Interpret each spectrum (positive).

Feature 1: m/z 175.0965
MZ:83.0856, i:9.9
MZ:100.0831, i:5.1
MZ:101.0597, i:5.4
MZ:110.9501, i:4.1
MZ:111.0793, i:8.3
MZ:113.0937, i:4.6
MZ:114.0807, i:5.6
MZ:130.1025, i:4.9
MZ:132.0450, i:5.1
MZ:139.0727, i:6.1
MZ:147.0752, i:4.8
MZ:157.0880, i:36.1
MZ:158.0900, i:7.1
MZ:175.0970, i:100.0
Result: Ion formula C8H15O4+; adduct and structure open. A better scan would help confirm this. Retention time: 2.7 min.

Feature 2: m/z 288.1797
MZ:128.0699, i:44.6, ann:C6H10NO2+
MZ:133.0652, i:12.5, ann:C9H9O+
MZ:138.0571, i:13.7
MZ:142.1206, i:13.7
MZ:143.1242, i:12.5
MZ:156.0655, i:30.1, ann:C7H10NO3+
MZ:163.0779, i:12.0
MZ:174.0475, i:15.7
MZ:174.0767, i:76.7, ann:C7H12NO4+
MZ:190.0879, i:13.7, ann:C11H12NO2+
MZ:195.1096, i:12.0
MZ:269.1748, i:14.9
MZ:271.1672, i:12.5
MZ:288.1801, i:100.0, ann:C14H26NO5+ (precursor)
Result: Tentative composition C14H26NO5+. (p = 0.68). Retention time: 2.7 min.
Ranked candidates for C14H25NO5 [M+H]+: CCOCOCC1CCC(=O)CN1C(=O)OC(C)(C)C: 0.13 | none of these: 0.87

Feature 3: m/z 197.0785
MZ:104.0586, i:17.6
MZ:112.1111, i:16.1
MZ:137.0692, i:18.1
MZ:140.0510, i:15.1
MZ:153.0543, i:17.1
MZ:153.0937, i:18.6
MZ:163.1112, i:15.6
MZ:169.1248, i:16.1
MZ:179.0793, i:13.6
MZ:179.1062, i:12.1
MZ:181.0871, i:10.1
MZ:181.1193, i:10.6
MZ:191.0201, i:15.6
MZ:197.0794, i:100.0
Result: Ion formula C8H14NaO4+; adduct and structure open. A better scan would help confirm this. Much of the strong signal is not assigned to this ion. Retention time: 2.7 min.

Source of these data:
Study organism: Homo sapiens
Mass spectrometer: maXis
Preparation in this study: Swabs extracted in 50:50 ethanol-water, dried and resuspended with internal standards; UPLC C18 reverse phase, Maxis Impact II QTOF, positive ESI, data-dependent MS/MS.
Time: Week 11
Material: shirt swab
Method: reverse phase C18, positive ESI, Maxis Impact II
Study: Lululemon clothes study
MassIVE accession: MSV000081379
